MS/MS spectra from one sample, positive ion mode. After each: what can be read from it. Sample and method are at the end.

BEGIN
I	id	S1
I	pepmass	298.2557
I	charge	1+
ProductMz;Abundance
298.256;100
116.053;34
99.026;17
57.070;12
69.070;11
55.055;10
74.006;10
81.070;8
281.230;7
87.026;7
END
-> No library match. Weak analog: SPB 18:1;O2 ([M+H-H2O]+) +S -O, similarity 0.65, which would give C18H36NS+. Tentative formulas, best first: C18H36NS+ (score 0.89, explains 96%). The first would be C18H35NS as [M+H]+. If C18H36NS+: assigned ions: 281.230 C18H33S+, 116.053 C5H10NS+, 99.026 C5H7S+, 87.026 C4H7S+, 81.070 C6H9+, 74.006 C2H4NS+, 69.070 C5H9+, 57.070 C4H9+, 55.055 C4H7+. Mass differences fit NH3 to 281.230. Elutes at 3.7 min.

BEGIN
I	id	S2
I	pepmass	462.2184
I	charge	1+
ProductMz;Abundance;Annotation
86.096;100;C5H12N+
84.044;76;C4H6NO+
60.045;73;C2H6NO+
72.081;64;C4H10N+
70.065;39;C4H8N+
331.124;36;C12H19N4O7+
84.080;32;C5H10N+
102.055;31;C4H8NO2+
202.082;28;C7H12N3O4+
243.134;28;C11H19N2O4+
END
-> Ion C18H32N5O9+, likely [M+H]+ of C18H31N5O9; structure open. (p = 0.88). Elutes at 1.9 min.

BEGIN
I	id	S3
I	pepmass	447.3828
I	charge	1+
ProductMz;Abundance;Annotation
165.091;100;C10H13O2+
183.042;80;
98.984;80;
69.070;75;C5H9+
447.383;71;C29H51O3+ (precursor)
57.070;68;C4H9+
155.010;56;
83.086;54;C6H11+
71.086;49;C5H11+
97.101;47;C7H13+
END
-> [M+H]+ of C29H50O3; a weak lead is Tocopherylquinone, CC1=C(C)C(=O)C(CCC(C)(O)CCCC(C)CCCC(C)CCCC(C)C)=C(C)C1=O or something close to it. (p = 0.51). Elutes at 4.2 min.
Ranked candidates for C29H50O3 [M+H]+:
  Tocopherylquinone, CC1=C(C)C(=O)C(CCC(C)(O)CCCC(C)CCCC(C)CCCC(C)C)=C(C)C1=O (0.41)
  CC1=C(C)C2(O)OC(C)(CCCC(C)CCCC(C)CCCC(C)C)CCC2=C(C)C1=O (0.12)
  Cc1c(O)c(C)c2c(c1CO)OC(C)(CCCC(C)CCCC(C)CCCC(C)C)CC2 (0.11)
  CC1=C(C)C2=C(CCC(C)(CCCC(C)CCCC(C)CCCC(C)C)O2)C(C)(O)C1=O (0.08)
  CC1=C(C)C(=O)C2(CCC(C)CCCC(C)CCCC(C)CCCC(C)C)OC2(C)C1=O (0.07)
  other (0.21)

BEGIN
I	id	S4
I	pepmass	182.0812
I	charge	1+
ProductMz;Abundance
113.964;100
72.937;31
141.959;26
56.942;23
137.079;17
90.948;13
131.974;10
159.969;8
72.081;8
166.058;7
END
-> Best ion formula, uncertain: C9H12NO3+. Much of the strong signal is not assigned to this ion. Elutes at 1.1 min.

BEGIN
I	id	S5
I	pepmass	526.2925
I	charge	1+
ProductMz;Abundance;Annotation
385.273;100;C25H37O3+
341.305;85;C21H41O3+
88.039;55;C3H6NO2+
91.054;43;C7H7+
67.054;42;C5H7+
98.984;42;H4O4P+
79.054;37;C6H7+
62.060;35;C2H8NO+
86.096;35;C5H12N+
81.070;31;C6H9+
END
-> Best ion formula, uncertain: C27H45NO7P+. (p = 0.76). Elutes at 2.9 min.

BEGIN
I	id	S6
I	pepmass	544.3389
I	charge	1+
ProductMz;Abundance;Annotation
104.107;100;C5H14NO+
184.073;75;
86.096;49;C5H12N+
544.338;23;C26H52NNaO7P+ (precursor)
125.000;22;
60.081;20;C3H10N+
485.264;14;C23H43NaO7P+
71.073;7;
146.982;7;C2H5NaO4P+
526.327;3;
END
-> Ion C26H52NNaO7P+, likely [M+Na]+ of C26H52NO7P; structure open. Class: Glycerophospholipids. (p = 0.80). Elutes at 3.2 min.

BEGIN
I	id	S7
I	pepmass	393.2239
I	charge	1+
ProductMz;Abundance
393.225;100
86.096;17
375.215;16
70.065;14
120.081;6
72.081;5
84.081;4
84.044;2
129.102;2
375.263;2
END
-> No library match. Tentative formulas, best first: C18H29N6O4+ (score 0.86, explains 90%). The first would be C18H28N6O4 as [M+H]+. If C18H29N6O4+: peaks explained: 375.215 C18H27N6O3+, 129.102 C6H13N2O+, 120.081 C8H10N+, 86.096 C5H12N+, 84.081 C5H10N+, 84.044 C4H6NO+, 72.081 C4H10N+, 70.065 C4H8N+. Mass differences fit H2O to 375.215. Elutes at 2.5 min.

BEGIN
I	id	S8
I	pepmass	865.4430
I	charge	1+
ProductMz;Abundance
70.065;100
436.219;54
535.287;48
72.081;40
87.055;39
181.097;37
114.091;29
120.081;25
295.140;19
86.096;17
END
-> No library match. No confident formula. Low-mass fragments fit 120.081 C8H10N+, 114.091 C6H12NO+, 87.055 C3H7N2O+, 86.096 C5H12N+, 72.081 C4H10N+, 70.065 C4H8N+. Possible markers: 120.081 (phenylalanine immonium), 86.096 (leucine or isoleucine immonium), 70.065 (proline immonium). Elutes at 2.6 min.

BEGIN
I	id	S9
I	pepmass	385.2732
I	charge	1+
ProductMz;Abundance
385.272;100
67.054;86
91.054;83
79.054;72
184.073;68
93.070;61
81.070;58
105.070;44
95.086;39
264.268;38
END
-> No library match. No confident formula. Low-mass fragments fit 105.070 C8H9+, 95.086 C7H11+, 93.070 C7H9+, 91.054 C7H7+, 81.070 C6H9+, 79.054 C6H7+, 67.054 C5H7+. Possible markers: 91.054 (benzyl or tropylium). Elutes at 3.8 min.

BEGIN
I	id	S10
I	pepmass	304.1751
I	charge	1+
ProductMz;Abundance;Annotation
113.060;100;C6H9O2+
112.052;18;
286.188;9;
120.081;5;
95.086;5;C7H11+
55.055;5;C4H7+
93.070;5;C7H9+
259.142;5;
71.060;5;
69.034;4;C4H5O+
END
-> Ion C14H26NO6+, likely [M+NH4]+ of C14H22O6; structure open. (p = 0.75). Elutes at 0.1 min.
Ranked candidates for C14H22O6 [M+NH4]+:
  C=C(C)C(=O)OCCOCCOCCOC(=O)C(=C)C (0.53)
  C=CC(=O)OC(C)COCCOCC(C)OC(=O)C=C (0.04)
  other (0.43)

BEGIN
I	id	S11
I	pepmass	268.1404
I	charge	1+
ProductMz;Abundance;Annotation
152.057;100;C5H6N5O+
137.046;86;C5H5N4O+
136.062;50;C5H6N5+
86.096;16;C5H12N+
84.081;12;C5H10N+
132.102;8;C6H14NO2+
70.065;7;C4H8N+
120.081;5;C8H10N+
153.041;5;C5H5N4O2+
135.030;4;C5H3N4O+
END
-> Ion C11H18N5O3+, likely [M+H]+ of C11H17N5O3; structure open. A better scan would help confirm this. (p = 0.82). Elutes at 0.8 min.

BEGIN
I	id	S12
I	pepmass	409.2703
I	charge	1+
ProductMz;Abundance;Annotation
113.000;100;CH6O4P+
169.026;73;C4H10O5P+
69.070;10;C5H9+
57.034;9;C3H5O+
83.085;9;C6H11+
97.101;9;C7H13+
55.055;7;C4H7+
57.070;6;C4H9+
81.070;6;C6H9+
95.086;5;C7H11+
END
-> Ion C20H42O6P+, likely [M+H]+ of C20H41O6P; structure open. (p = 0.90). Elutes at 2.7 min.
Ranked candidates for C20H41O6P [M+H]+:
  CCCCCCCCCCCCCCCC1OCC(COP(=O)(O)OC)O1 (in silico) (0.19)
  other (0.81)

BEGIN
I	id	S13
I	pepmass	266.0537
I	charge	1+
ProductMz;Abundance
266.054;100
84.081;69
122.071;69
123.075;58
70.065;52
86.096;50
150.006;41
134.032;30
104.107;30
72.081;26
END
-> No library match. No confident formula. Low-mass fragments fit 122.071 C6H8N3+, 86.096 C5H12N+, 84.081 C5H10N+, 72.081 C4H10N+, 70.065 C4H8N+. Possible markers: 86.096 (leucine or isoleucine immonium), 84.081 (lysine or pipecolate immonium), 70.065 (proline immonium). Elutes at 0.3 min.

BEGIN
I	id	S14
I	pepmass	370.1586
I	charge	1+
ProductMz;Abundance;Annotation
84.081;100;C5H10N+
70.065;95;C4H8N+
86.096;89;C5H12N+
110.071;80;C5H8N3+
84.044;58;C4H6NO+
60.045;46;C2H6NO+
90.055;41;C3H8NO2+
129.102;40;C6H13N2O+
370.160;40;C14H25N3NaO7+ (precursor)
120.081;36;C8H10N+
END
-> Best ion formula, uncertain: C14H25N3NaO7+. This ion alone may not settle the call. (p = 0.52). Elutes at 1.0 min.

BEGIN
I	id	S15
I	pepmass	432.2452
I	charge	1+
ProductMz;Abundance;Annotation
86.096;100;C5H12N+
70.065;89;C4H8N+
72.081;50;C4H10N+
84.081;48;C5H10N+
84.044;41;C4H6NO+
110.071;32;C5H8N3+
129.102;27;C6H13N2O+
83.060;25;C4H7N2+
140.071;23;C7H10NO2+
414.234;22;C18H32N5O6+
END
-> Best ion formula, uncertain: C18H34N5O7+. (p = 0.69). Elutes at 2.2 min.

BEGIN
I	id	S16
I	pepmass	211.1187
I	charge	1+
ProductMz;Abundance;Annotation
70.065;100;C4H8N+
124.087;69;C6H10N3+
56.050;62;C3H6N+
86.096;49;C5H12N+
98.060;45;C5H8NO+
193.973;41;
165.115;38;
110.071;34;C5H8N3+
211.122;31;
72.081;29;C4H10N+
END
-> Best ion formula, uncertain: C9H15N4O2+. (p = 0.51). Elutes at 4.5 min.

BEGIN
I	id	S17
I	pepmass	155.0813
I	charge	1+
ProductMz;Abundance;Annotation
155.081;100;C7H11N2O2+ (precursor)
113.964;64;
67.054;34;C5H7+
70.065;27;C4H8N+
127.086;25;C6H11N2O+
84.081;18;C5H10N+
72.937;17;
81.070;15;C6H9+
109.101;15;
82.065;14;C5H8N+
END
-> Ion formula C7H11N2O2+; adduct and structure open. (p = 0.97). Elutes at 0.2 min.

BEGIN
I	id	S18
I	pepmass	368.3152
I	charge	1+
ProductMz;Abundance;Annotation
104.071;100;C4H10NO2+
72.081;12;C4H10N+
81.070;9;C6H9+
67.054;9;C5H7+
95.086;9;C7H11+
55.055;9;C4H7+
69.070;7;C5H9+
368.317;7;C22H42NO3+ (precursor)
132.102;6;C6H14NO2+
85.076;6;
END
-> Ion C22H42NO3+, likely [M+H]+ of C22H41NO3; structure open. (p = 0.84). Elutes at 3.4 min.

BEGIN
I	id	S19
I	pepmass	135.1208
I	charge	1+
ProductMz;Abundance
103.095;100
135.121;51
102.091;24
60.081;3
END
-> Best ion formula, uncertain: C6H16NO2+. What was isolated is the M+1 isotope of that ion. Elutes at 0.3 min.

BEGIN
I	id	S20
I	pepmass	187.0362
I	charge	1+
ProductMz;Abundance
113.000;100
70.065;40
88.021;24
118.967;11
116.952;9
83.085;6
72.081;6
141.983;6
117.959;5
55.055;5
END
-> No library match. No confident formula. Low-mass fragments fit 70.065 C4H8N+. Possible markers: 70.065 (proline immonium). Elutes at 4.0 min.

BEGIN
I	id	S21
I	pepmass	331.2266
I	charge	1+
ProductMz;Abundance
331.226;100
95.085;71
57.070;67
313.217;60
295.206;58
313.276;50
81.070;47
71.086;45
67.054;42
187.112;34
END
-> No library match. No confident formula. Mass differences fit H2O to 313.217, 2 H2O to 295.206. Low-mass fragments fit 95.085 C7H11+, 81.070 C6H9+, 71.086 C5H11+, 67.054 C5H7+, 57.070 C4H9+. Elutes at 0.1 min.

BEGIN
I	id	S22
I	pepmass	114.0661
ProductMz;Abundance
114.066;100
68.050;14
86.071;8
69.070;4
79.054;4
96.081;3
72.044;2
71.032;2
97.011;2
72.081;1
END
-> Ion formula C4H8N3O+; adduct and structure open. Elutes at 3.1 min.

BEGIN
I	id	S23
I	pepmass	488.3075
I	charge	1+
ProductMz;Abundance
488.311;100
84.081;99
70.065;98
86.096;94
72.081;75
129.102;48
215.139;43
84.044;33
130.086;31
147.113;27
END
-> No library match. Tentative formulas, best first: C22H42N5O7+ (score 0.59, explains 100%). The first would be C22H41N5O7 as [M+H]+. If C22H42N5O7+: peaks explained: 215.139 C10H19N2O3+, 147.113 C6H15N2O2+, 130.086 C6H12NO2+, 129.102 C6H13N2O+, 86.096 C5H12N+, 84.081 C5H10N+, 84.044 C4H6NO+, 72.081 C4H10N+, 70.065 C4H8N+. Elutes at 1.3 min.

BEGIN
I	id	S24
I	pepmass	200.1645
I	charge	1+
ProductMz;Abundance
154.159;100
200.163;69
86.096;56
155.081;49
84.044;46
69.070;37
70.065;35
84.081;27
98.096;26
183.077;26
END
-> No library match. No confident formula. Mass differences fit CH2O2 to 154.159. Low-mass fragments fit 154.159 C10H20N+, 98.096 C6H12N+, 86.096 C5H12N+, 84.081 C5H10N+, 84.044 C4H6NO+, 70.065 C4H8N+, 69.070 C5H9+. Possible markers: 86.096 (leucine or isoleucine immonium), 84.081 (lysine or pipecolate immonium), 84.044 (glutamate or glutamine fragment). Elutes at 0.1 min.

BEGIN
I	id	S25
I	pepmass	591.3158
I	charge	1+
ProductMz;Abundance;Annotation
343.165;100;C19H23N2O4+
70.065;69;C4H8N+
86.096;50;C5H12N+
591.317;27;C31H44N4NaO6+ (precursor)
136.076;24;C8H10NO+
120.081;22;C8H10N+
72.081;21;C4H10N+
84.081;20;C5H10N+
164.070;19;C9H10NO2+
84.044;15;C4H6NO+
END
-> Best ion formula, uncertain: C31H44N4NaO6+. This ion alone may not settle the call. (p = 0.58). Elutes at 2.5 min.

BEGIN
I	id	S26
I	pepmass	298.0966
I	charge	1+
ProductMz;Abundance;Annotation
136.062;100;C5H6N5+ protonated adenine
70.065;25;C4H8N+
120.081;22;C8H10N+
84.081;20;C5H10N+
280.118;11;
86.096;9;C5H12N+
298.097;8;C11H16N5O3S+ (precursor)
110.071;7;C5H8N3+
84.044;7;C4H6NO+
234.112;6;
END
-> [M+H]+ of C11H15N5O3S, probably 5'-methylthioadenosine, CSCC1OC(n2cnc3c(N)ncnc32)C(O)C1O. (p = 0.85). Elutes at 1.4 min.
Ranked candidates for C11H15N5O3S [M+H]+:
  5'-methylthioadenosine, CSCC1OC(n2cnc3c(N)ncnc32)C(O)C1O (0.85)
  other (0.15)

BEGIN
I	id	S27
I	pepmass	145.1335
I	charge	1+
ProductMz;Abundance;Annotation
56.050;100;C3H6N+
72.081;97;C4H10N+
100.076;81;C5H10NO+
128.107;65;C7H14NO+
99.044;58;
97.076;55;C5H9N2+
86.060;42;C4H8NO+
86.096;37;C5H12N+
127.086;31;
145.133;31;C7H17N2O+ (precursor)
END
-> Ion C7H17N2O+, likely [M+H]+ of C7H16N2O; structure open. (p = 0.81). Elutes at 0.1 min.

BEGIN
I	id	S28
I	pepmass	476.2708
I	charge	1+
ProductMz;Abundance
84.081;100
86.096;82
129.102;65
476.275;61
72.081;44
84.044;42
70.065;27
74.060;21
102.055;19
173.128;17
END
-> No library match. Tentative formulas, best first: C20H38N5O8+ (score 0.29, explains 100%). Low-mass fragments fit 173.128 C8H17N2O2+, 129.102 C6H13N2O+, 102.055 C4H8NO2+, 86.096 C5H12N+, 84.081 C5H10N+, 84.044 C4H6NO+, 74.060 C3H8NO+, 72.081 C4H10N+, 70.065 C4H8N+. Possible markers: 86.096 (leucine or isoleucine immonium), 84.081 (lysine or pipecolate immonium), 84.044 (glutamate or glutamine fragment). Elutes at 0.8 min.

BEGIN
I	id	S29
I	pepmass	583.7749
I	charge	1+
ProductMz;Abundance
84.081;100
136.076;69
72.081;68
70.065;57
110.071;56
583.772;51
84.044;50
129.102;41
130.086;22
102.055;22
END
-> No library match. No confident formula. Low-mass fragments fit 136.076 C8H10NO+, 130.086 C6H12NO2+, 129.102 C6H13N2O+, 110.071 C5H8N3+, 102.055 C4H8NO2+, 84.081 C5H10N+, 84.044 C4H6NO+, 72.081 C4H10N+, 70.065 C4H8N+. Possible markers: 136.076 (tyrosine immonium), 110.071 (histidine immonium), 84.081 (lysine or pipecolate immonium). Elutes at 0.8 min.

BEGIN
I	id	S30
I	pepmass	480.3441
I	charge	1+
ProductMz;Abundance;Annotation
126.022;100;
462.267;47;
113.000;42;CH6O4P+
337.252;36;
81.070;19;C6H9+
319.242;17;
95.085;14;C7H11+
105.070;14;C8H9+
159.117;14;C12H15+
119.086;12;C9H11+
END
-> Best ion formula, uncertain: C24H51NO6P+. (p = 0.69). Elutes at 4.1 min.

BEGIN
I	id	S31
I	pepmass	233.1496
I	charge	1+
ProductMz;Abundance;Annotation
86.096;100;C5H12N+
72.081;57;C4H10N+
74.060;33;C3H8NO+
233.149;12;C10H21N2O4+ (precursor)
70.065;11;C4H8N+
120.081;10;C8H10N+
134.081;9;C5H12NO3+
56.050;8;C3H6N+
84.081;8;C5H10N+
132.102;7;C6H14NO2+
END
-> Ion C10H21N2O4+, likely [M+H]+ of C10H20N2O4; structure open. Class: Carboxylic acids and derivatives. (p = 0.96). Elutes at 0.5 min.
Ranked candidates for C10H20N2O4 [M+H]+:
  Threonylleucine, CC(C)CC(NC(=O)C(N)C(C)O)C(=O)O (0.07)
  Thr-Ile, CCC(C)C(NC(=O)C(N)C(C)O)C(=O)O (0.06)
  other (0.87)

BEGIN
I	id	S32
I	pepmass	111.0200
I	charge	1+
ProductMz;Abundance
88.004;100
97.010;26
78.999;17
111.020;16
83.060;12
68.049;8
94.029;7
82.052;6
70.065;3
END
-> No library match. No confident formula. Elutes at 3.0 min.

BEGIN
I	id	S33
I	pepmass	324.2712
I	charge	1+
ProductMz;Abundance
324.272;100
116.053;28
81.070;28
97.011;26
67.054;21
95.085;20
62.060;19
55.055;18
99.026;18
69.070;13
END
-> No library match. Tentative formulas, best first: C20H38NS+ (score 0.85, explains 94%). If C20H38NS+: fragments: 116.053 C5H10NS+, 99.026 C5H7S+, 97.011 C5H5S+, 95.085 C7H11+, 81.070 C6H9+, 69.070 C5H9+, 67.054 C5H7+, 55.055 C4H7+. Elutes at 3.7 min.

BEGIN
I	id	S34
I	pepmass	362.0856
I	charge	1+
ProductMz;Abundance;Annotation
152.057;100;C5H6N5O+
136.062;47;C5H6N5+
86.096;35;C5H12N+
81.033;22;C5H5O+
70.065;11;C4H8N+
215.139;9;
84.044;7;C4H6NO+
243.134;6;
72.081;6;C4H10N+
97.028;5;C5H5O2+
END
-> [M+H]+ of C11H16N5O7P; a weak lead is COP(=O)(O)OCC1OC(n2cnc3c(=O)[nH]c(N)nc32)CC1O or something close to it. (p = 0.51). Elutes at 0.8 min.
Ranked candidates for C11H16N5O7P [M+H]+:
  COP(=O)(O)OCC1OC(n2cnc3c(=O)[nH]c(N)nc32)CC1O (0.41)
  other (0.59)

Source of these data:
Organism or sample type: Mus musculus
Mass spectrometer: Q Exactive
Study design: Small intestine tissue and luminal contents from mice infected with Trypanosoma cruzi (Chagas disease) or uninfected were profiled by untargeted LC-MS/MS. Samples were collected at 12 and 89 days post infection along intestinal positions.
Setting: jejunum
Treatment: uninfected control
Time: 12 days post infection
Health: healthy
Distance from anus: 25 cm
Method: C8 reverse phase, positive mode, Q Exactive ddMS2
Material: small intestine tissue
Dataset: Mice GIMap Small-Intestine Positive
Accession: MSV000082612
